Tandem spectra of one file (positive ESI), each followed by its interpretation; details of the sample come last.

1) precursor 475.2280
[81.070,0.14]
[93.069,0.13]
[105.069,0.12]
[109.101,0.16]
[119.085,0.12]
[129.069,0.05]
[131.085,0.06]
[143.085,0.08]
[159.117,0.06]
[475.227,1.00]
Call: Low-mass fragments fit 143.085 C11H11+, 129.069 C10H9+, 119.085 C9H11+, 109.101 C8H13+, 105.069 C8H9+, 93.069 C7H9+, 81.070 C6H9+. No confident formula. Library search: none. Eluted at 9.0 min.

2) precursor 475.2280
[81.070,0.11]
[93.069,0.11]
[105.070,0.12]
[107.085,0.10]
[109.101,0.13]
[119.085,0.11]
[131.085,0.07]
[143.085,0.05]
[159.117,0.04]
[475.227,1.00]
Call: Low-mass fragments fit 143.085 C11H11+, 119.085 C9H11+, 109.101 C8H13+, 107.085 C8H11+, 105.070 C8H9+, 93.069 C7H9+, 81.070 C6H9+. No confident formula. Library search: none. Eluted at 9.0 min.

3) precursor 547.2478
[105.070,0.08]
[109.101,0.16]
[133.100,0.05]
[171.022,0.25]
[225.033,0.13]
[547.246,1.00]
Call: Low-mass fragments fit 109.101 C8H13+, 105.070 C8H9+. No confident formula. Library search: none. Eluted at 9.1 min.

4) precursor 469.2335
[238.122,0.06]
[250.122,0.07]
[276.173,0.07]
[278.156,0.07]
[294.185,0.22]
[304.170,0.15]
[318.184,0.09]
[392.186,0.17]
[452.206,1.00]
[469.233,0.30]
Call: Ion formula probably C26H33N2O6+. Eluted at 9.3 min.
Annotated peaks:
- 238.122: C16H16NO+
- 250.122: C17H16NO+
- 294.185: C20H24NO+
- 304.170: C21H22NO+
- 318.184: C22H24NO+
- 392.186: C24H26NO4+ (loss of C2H7NO2)
- 452.206: C26H30NO6+ (loss of NH3)
- 469.233: C26H33N2O6+ precursor

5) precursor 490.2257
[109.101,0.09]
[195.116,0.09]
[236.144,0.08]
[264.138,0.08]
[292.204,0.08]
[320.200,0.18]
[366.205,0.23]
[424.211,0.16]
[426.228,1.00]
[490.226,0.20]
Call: Ranked ion formulas (unconfirmed): C26H36NO6S+, score 0.76. If C26H36NO6S+: fragments: 426.228 C25H32NO5+, 424.211 C25H30NO5+, 366.205 C23H28NO3+, 320.200 C22H26NO+, 292.204 C21H26N+, 264.138 C18H18NO+, 195.116 C15H15+, 109.101 C8H13+. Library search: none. Eluted at 9.3 min.

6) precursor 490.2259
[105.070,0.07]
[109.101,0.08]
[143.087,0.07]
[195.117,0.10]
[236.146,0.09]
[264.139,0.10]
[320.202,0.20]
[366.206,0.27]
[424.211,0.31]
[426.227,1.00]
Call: Low-mass fragments fit 109.101 C8H13+, 105.070 C8H9+. Ranked ion formulas (unconfirmed): C26H36NO6S+, score 0.34. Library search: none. Eluted at 9.4 min.

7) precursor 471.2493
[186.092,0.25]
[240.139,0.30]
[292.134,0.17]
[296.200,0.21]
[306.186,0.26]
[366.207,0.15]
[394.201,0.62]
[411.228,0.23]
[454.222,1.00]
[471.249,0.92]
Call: Ion formula probably C26H35N2O6+. Eluted at 9.7 min.
Annotated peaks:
- 186.092: C12H12NO+
- 240.139: C16H18NO+
- 296.200: C20H26NO+
- 306.186: C21H24NO+
- 366.207: C23H28NO3+
- 394.201: C24H28NO4+ (loss of C2H7NO2)
- 411.228: C24H31N2O4+ (loss of C2H4O2)
- 454.222: C26H32NO6+ (loss of NH3)
- 471.249: C26H35N2O6+ precursor

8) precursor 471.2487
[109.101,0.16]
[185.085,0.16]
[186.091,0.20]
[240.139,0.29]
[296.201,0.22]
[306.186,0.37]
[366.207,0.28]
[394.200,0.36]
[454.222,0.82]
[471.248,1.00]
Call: Ion formula probably C26H35N2O6+. Eluted at 9.8 min.
Annotated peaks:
- 109.101: C8H13+
- 186.091: C12H12NO+
- 240.139: C16H18NO+
- 296.201: C20H26NO+
- 306.186: C21H24NO+
- 366.207: C23H28NO3+
- 394.200: C24H28NO4+ (loss of C2H7NO2)
- 454.222: C26H32NO6+ (loss of NH3)
- 471.248: C26H35N2O6+ precursor

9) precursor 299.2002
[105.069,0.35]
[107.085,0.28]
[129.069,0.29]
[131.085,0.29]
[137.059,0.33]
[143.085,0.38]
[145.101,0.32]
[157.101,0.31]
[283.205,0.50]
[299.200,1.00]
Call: The ion is C20H27O2+. Eluted at 9.9 min.
Annotated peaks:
- 105.069: C8H9+
- 107.085: C8H11+
- 129.069: C10H9+
- 137.059: C8H9O2+
- 143.085: C11H11+
- 299.200: C20H27O2+ precursor

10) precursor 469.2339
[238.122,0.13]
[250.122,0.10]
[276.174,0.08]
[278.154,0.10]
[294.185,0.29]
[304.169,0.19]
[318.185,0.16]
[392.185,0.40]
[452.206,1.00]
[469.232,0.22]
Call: Ion formula probably C26H33N2O6+. Eluted at 9.9 min.
Annotated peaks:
- 238.122: C16H16NO+
- 250.122: C17H16NO+
- 276.174: C20H22N+
- 278.154: C19H20NO+
- 294.185: C20H24NO+
- 304.169: C21H22NO+
- 318.185: C22H24NO+
- 392.185: C24H26NO4+ (loss of C2H7NO2)
- 452.206: C26H30NO6+ (loss of NH3)
- 469.232: C26H33N2O6+ precursor

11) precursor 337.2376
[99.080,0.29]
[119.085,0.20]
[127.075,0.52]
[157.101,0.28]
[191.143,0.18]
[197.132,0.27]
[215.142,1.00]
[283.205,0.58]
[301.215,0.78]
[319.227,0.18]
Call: The ion is C20H33O4+. Eluted at 9.9 min.
Annotated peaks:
- 99.080: C6H11O+
- 119.085: C9H11+
- 127.075: C7H11O2+
- 191.143: C13H19O+
- 283.205: C20H27O+ (loss of 3 H2O)
- 301.215: C20H29O2+ (loss of 2 H2O)
- 319.227: C20H31O3+ (loss of H2O)

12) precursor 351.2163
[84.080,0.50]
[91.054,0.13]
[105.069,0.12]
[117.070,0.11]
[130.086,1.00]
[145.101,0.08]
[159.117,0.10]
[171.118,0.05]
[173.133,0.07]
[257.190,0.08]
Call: Low-mass fragments fit 173.133 C13H17+, 130.086 C6H12NO2+, 117.070 C9H9+, 105.069 C8H9+, 91.054 C7H7+, 84.080 C5H10N+. Commonly read as 84.080 (lysine or pipecolate immonium), though other structures fit. No confident formula. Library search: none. Eluted at 10.0 min.

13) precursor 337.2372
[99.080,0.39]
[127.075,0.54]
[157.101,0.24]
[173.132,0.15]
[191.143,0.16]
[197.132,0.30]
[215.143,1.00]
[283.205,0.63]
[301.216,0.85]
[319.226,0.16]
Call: The ion is C20H33O4+. Eluted at 10.1 min.
Annotated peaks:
- 99.080: C6H11O+
- 127.075: C7H11O2+
- 173.132: C13H17+
- 191.143: C13H19O+
- 283.205: C20H27O+ (loss of 3 H2O)
- 301.216: C20H29O2+ (loss of 2 H2O)
- 319.226: C20H31O3+ (loss of H2O)

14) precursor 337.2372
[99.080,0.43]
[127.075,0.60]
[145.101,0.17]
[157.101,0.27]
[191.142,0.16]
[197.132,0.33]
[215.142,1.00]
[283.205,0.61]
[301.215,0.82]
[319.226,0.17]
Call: The ion is C20H33O4+. Eluted at 10.1 min.
Annotated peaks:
- 99.080: C6H11O+
- 127.075: C7H11O2+
- 191.142: C13H19O+
- 283.205: C20H27O+ (loss of 3 H2O)
- 301.215: C20H29O2+ (loss of 2 H2O)
- 319.226: C20H31O3+ (loss of H2O)

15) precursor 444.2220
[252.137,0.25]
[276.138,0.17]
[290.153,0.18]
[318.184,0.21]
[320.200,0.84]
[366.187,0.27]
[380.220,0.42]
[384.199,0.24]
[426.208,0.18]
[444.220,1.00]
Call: Neutral losses: C2H4O2 to 384.199. Ranked ion formulas (unconfirmed): C25H34NO4S+, score 0.18. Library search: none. Eluted at 10.1 min.

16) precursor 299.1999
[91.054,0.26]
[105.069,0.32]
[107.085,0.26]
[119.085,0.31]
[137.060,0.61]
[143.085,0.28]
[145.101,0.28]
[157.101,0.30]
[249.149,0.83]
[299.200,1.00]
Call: The ion is C20H27O2+. Eluted at 10.2 min.
Annotated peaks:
- 91.054: C7H7+
- 105.069: C8H9+
- 107.085: C8H11+
- 119.085: C9H11+
- 137.060: C8H9O2+
- 143.085: C11H11+
- 299.200: C20H27O2+ precursor

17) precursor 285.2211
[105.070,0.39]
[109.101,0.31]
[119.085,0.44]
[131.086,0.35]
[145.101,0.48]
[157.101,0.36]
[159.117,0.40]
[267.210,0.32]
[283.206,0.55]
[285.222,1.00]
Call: The ion is C20H29O+. Eluted at 10.2 min.
Annotated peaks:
- 105.070: C8H9+
- 109.101: C8H13+
- 119.085: C9H11+
- 267.210: C20H27+ (loss of H2O)
- 285.222: C20H29O+ precursor

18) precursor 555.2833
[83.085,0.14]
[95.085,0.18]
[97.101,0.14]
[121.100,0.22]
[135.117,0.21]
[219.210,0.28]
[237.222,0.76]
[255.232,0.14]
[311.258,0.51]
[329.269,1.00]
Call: C25H47O11S+; most likely C25H46O11S as [M+H]+. No structure assigned. Class: Glycerolipids. Eluted at 10.3 min.
Annotated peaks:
- 83.085: C6H11+
- 95.085: C7H11+
- 97.101: C7H13+
- 135.117: C10H15+
- 219.210: C16H27+
- 237.222: C16H29O+
- 255.232: C16H31O2+
- 311.258: C19H35O3+
- 329.269: C19H37O4+

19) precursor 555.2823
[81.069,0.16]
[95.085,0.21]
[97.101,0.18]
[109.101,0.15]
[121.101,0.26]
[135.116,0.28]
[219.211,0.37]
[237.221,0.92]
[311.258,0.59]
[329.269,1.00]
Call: C25H47O11S+; most likely C25H46O11S as [M+H]+. No structure assigned. Class: Glycerolipids. Eluted at 10.3 min.
Annotated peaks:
- 81.069: C6H9+
- 95.085: C7H11+
- 97.101: C7H13+
- 109.101: C8H13+
- 135.116: C10H15+
- 219.211: C16H27+
- 237.221: C16H29O+
- 311.258: C19H35O3+
- 329.269: C19H37O4+

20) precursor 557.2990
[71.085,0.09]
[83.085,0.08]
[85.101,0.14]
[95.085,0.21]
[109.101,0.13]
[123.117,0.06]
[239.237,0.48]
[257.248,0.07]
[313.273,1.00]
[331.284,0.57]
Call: A weak lead: SQMG 16:0, C25H48O11S, [M+H]+. Eluted at 10.5 min.
Annotated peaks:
- 71.085: C5H11+
- 83.085: C6H11+
- 85.101: C6H13+
- 95.085: C7H11+
- 109.101: C8H13+
- 123.117: C9H15+
- 239.237: C16H31O+
- 257.248: C16H33O2+
- 313.273: C19H37O3+
- 331.284: C19H39O4+

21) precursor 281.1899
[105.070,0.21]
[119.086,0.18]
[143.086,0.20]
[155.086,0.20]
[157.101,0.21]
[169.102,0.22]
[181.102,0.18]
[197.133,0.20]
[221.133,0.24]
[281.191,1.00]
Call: The ion is C20H25O+. Eluted at 10.7 min.
Annotated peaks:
- 105.070: C8H9+
- 119.086: C9H11+
- 143.086: C11H11+
- 155.086: C12H11+
- 181.102: C14H13+
- 281.191: C20H25O+ precursor

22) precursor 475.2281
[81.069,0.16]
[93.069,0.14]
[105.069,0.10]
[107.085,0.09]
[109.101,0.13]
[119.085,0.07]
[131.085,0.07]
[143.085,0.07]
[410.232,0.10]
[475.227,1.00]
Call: Ranked ion formulas (unconfirmed): C21H35N2O10+, score 0.67; C33H31O3+, score 0.09. If C21H35N2O10+: fragment formulas: 143.085 C11H11+, 119.085 C9H11+, 109.101 C8H13+, 107.085 C8H11+, 105.069 C8H9+, 93.069 C7H9+, 81.069 C6H9+. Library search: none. Eluted at 10.7 min.

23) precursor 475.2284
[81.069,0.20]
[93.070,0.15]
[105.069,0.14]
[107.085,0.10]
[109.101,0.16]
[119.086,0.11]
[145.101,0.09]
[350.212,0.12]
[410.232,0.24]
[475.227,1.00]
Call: Low-mass fragments fit 119.086 C9H11+, 109.101 C8H13+, 107.085 C8H11+, 105.069 C8H9+, 93.070 C7H9+, 81.069 C6H9+. No confident formula. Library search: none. Eluted at 10.8 min.

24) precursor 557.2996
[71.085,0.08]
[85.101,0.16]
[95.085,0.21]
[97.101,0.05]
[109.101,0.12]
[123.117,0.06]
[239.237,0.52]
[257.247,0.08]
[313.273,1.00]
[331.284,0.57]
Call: A weak lead: SQMG 16:0, C25H48O11S, [M+H]+. Eluted at 10.8 min.
Annotated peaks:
- 71.085: C5H11+
- 85.101: C6H13+
- 95.085: C7H11+
- 97.101: C7H13+
- 109.101: C8H13+
- 123.117: C9H15+
- 239.237: C16H31O+
- 257.247: C16H33O2+
- 313.273: C19H37O3+
- 331.284: C19H39O4+

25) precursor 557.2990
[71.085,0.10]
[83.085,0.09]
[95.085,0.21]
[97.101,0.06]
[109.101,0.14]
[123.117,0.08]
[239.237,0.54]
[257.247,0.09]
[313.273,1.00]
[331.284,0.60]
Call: A weak lead: SQMG 16:0, C25H48O11S, [M+H]+. Eluted at 10.8 min.
Annotated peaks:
- 71.085: C5H11+
- 83.085: C6H11+
- 95.085: C7H11+
- 97.101: C7H13+
- 109.101: C8H13+
- 123.117: C9H15+
- 239.237: C16H31O+
- 257.247: C16H33O2+
- 313.273: C19H37O3+
- 331.284: C19H39O4+

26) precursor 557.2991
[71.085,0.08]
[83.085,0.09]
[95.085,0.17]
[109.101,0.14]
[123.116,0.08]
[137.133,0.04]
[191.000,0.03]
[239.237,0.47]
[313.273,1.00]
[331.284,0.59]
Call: A weak lead: SQMG 16:0, C25H48O11S, [M+H]+. Eluted at 10.8 min.
Annotated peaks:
- 71.085: C5H11+
- 83.085: C6H11+
- 95.085: C7H11+
- 109.101: C8H13+
- 123.116: C9H15+
- 239.237: C16H31O+
- 313.273: C19H37O3+
- 331.284: C19H39O4+

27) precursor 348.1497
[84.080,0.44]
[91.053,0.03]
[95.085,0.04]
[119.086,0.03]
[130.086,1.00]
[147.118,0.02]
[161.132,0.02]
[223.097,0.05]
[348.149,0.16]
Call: Low-mass fragments fit 130.086 C6H12NO2+, 84.080 C5H10N+. Commonly read as 84.080 (lysine or pipecolate immonium), though other structures fit. No confident formula. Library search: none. Eluted at 11.1 min.

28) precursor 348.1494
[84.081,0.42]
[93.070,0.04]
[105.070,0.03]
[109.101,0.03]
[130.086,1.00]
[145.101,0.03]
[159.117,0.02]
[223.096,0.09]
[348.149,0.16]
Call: Low-mass fragments fit 130.086 C6H12NO2+, 84.081 C5H10N+. Commonly read as 84.081 (lysine or pipecolate immonium), though other structures fit. No confident formula. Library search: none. Eluted at 11.1 min.

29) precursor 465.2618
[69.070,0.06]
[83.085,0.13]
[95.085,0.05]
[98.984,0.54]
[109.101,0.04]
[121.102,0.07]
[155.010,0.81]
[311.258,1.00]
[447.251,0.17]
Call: A weak lead: LPG 16:1, C22H43O9P, [M+H-H2O]+. Eluted at 11.2 min.
Annotated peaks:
- 69.070: C5H9+
- 83.085: C6H11+
- 95.085: C7H11+
- 98.984: H4O4P+
- 109.101: C8H13+
- 155.010: C3H8O5P+
- 311.258: C19H35O3+
- 447.251: C22H40O7P+ (loss of H2O)

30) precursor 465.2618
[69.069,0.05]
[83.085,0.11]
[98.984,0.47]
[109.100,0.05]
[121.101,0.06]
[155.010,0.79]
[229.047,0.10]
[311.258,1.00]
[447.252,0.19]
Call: A weak lead: LPG 16:1, C22H43O9P, [M+H-H2O]+. Eluted at 11.2 min.
Annotated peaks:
- 69.069: C5H9+
- 83.085: C6H11+
- 98.984: H4O4P+
- 109.100: C8H13+
- 155.010: C3H8O5P+
- 229.047: C6H14O7P+
- 311.258: C19H35O3+
- 447.252: C22H40O7P+ (loss of H2O)

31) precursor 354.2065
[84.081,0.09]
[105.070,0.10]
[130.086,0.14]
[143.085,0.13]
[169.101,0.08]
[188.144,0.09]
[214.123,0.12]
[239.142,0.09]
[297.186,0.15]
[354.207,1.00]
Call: Ion formula probably C22H28NO3+. Eluted at 11.2 min.
Annotated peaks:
- 84.081: C5H10N+
- 105.070: C8H9+
- 130.086: C6H12NO2+
- 143.085: C11H11+
- 214.123: C14H16NO+
- 239.142: C17H19O+
- 354.207: C22H28NO3+ precursor

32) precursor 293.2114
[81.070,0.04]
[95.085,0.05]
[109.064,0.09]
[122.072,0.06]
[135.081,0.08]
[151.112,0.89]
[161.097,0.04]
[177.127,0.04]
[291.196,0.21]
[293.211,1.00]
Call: Ion formula probably C18H29O3+. This scan alone may not settle the call. Eluted at 11.5 min.
Annotated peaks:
- 81.070: C6H9+
- 95.085: C7H11+
- 109.064: C7H9O+
- 135.081: C9H11O+
- 151.112: C10H15O+
- 161.097: C11H13O+
- 293.211: C18H29O3+ precursor

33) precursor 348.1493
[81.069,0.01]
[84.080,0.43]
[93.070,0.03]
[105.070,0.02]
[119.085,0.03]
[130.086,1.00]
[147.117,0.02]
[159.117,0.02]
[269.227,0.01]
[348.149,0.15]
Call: Low-mass fragments fit 130.086 C6H12NO2+, 84.080 C5H10N+. Commonly read as 84.080 (lysine or pipecolate immonium), though other structures fit. No confident formula. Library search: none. Eluted at 11.5 min.

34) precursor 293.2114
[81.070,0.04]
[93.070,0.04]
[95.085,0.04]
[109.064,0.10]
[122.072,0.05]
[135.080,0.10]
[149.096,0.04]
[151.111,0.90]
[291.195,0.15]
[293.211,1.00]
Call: Ion formula probably C18H29O3+. This scan alone may not settle the call. Eluted at 11.5 min.
Annotated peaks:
- 81.070: C6H9+
- 93.070: C7H9+
- 95.085: C7H11+
- 109.064: C7H9O+
- 135.080: C9H11O+
- 149.096: C10H13O+
- 151.111: C10H15O+
- 293.211: C18H29O3+ precursor

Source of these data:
Source: Dictyota menstrualis
Instrument: impact II
Preparation in this study: Organic extracts (MeOH; BuOH and EtOAc fractions of Dichothrix) analyzed by LC-MS/MS on a Bruker impact II.
Title: Sea Urchin Feeding studies
